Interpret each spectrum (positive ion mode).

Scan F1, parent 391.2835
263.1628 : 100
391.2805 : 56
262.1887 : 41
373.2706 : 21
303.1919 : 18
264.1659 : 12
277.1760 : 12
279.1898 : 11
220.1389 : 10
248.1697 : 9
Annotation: Ion formula probably C24H39O4+. Confidence 0.60. Retention time: 9.1 min.
Structure candidates for C24H38O4 [M+H]+, most likely first: 38% CCC1CC(CC)C2C3CC(C(C(=O)OC)C3C(=O)OC3(CC)CCCC3)C12 | 62% other
Assigned peaks: 391.2805 C24H39O4+ (precursor) | 373.2706 C24H37O3+ | 303.1919 C19H27O3+ | 263.1628 C16H23O3+

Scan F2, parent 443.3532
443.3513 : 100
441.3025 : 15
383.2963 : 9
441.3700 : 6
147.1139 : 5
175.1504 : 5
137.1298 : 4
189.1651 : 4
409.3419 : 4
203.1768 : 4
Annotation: Ion formula probably C29H47O3+. A better scan would help confirm this. Retention time: 9.3 min.

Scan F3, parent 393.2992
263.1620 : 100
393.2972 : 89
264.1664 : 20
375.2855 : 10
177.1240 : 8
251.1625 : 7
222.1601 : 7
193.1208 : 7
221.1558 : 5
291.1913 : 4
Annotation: Ion formula probably C24H41O4+. Confidence 0.60. Retention time: 9.5 min.
Assigned peaks: 393.2972 C24H41O4+ (precursor) | 375.2855 C24H39O3+ | 263.1620 C16H23O3+ | 251.1625 C15H23O3+ | 221.1558 C14H21O2+ | 193.1208 C12H17O2+

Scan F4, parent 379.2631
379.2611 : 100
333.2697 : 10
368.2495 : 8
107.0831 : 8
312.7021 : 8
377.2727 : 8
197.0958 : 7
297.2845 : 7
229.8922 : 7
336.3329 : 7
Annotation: Ion formula probably C24H36NaO2+. This ion alone may not settle the call. Retention time: 9.9 min.

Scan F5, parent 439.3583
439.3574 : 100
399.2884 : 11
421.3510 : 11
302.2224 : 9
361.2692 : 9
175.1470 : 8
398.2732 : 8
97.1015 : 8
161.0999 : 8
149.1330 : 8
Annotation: Ion formula probably C30H47O2+. Retention time: 10.1 min.

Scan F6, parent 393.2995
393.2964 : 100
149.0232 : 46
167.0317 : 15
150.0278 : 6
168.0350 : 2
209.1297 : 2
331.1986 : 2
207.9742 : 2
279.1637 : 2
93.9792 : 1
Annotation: Likely formula C22H42O4 ([M+Na]+, ion C22H42NaO4+). Retention time: 10.3 min.

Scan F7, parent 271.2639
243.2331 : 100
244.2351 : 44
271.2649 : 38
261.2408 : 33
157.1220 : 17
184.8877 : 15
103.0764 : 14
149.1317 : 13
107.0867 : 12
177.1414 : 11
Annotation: Ion formula probably C17H35O2+. Likely class: Fatty Acyls. Confidence 0.58. Retention time: 10.4 min.
Structure candidates for C17H34O2 [M+H]+, most likely first: 38% Ethyl pentadecanoate, CCCCCCCCCCCCCCC(=O)OCC | 62% other
Assigned peaks: 271.2649 C17H35O2+ (precursor) | 243.2331 C15H31O2+ | 157.1220 C9H17O2+ | 149.1317 C11H17+ | 107.0867 C8H11+ | 103.0764 C5H11O2+

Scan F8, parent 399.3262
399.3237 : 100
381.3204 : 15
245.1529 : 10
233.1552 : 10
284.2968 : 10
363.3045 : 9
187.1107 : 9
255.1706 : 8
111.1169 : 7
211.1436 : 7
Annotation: Ion formula probably C27H43O2+. Retention time: 10.5 min.

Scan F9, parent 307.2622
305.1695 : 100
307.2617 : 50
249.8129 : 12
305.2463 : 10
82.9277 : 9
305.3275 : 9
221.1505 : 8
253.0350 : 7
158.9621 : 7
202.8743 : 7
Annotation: Ion formula probably C18H36NaO2+. This ion alone may not settle the call. Retention time: 10.9 min.

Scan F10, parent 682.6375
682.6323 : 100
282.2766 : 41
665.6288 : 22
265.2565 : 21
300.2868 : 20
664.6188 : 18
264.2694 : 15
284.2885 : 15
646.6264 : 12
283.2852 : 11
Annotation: Likely formula C42H83NO5 ([M+H]+, ion C42H84NO5+). Retention time: 10.9 min.

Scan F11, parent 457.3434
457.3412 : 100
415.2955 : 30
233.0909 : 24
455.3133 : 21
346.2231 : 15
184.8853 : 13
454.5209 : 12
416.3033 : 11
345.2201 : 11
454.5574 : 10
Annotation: [M+Na]+ of C24H51O4P; best candidate, uncertain: Tris(2-ethylhexyl)phosphate, CCCCC(CC)COP(=O)(OCC(CC)CCCC)OCC(CC)CCCC. Retention time: 11.3 min.

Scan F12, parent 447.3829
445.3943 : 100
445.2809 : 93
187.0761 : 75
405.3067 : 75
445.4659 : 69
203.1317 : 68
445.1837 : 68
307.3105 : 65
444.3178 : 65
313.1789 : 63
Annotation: Ion formula probably C29H51O3+. This ion alone may not settle the call. Much of the strong signal is not assigned to this ion. Retention time: 11.5 min.

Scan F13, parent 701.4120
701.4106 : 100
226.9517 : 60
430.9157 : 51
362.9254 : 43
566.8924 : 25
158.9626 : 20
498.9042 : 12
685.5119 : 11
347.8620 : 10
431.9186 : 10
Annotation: Ion formula probably C42H63KO4P+. This ion alone may not settle the call. Much of the strong signal is not assigned to this ion. Retention time: 12.1 min.

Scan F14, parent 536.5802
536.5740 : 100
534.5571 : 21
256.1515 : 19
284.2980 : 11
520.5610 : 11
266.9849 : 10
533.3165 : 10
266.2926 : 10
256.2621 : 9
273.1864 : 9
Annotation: Ion formula probably C36H74NO+. A better scan would help confirm this. Retention time: 12.2 min.

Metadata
Sample origin: Cyanobacteria
Acquired on: maXis
Preparation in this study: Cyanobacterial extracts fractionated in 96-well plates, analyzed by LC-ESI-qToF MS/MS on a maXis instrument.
Method: LC-ESI-qToF MS/MS, maXis
Title: Cyanobacteria
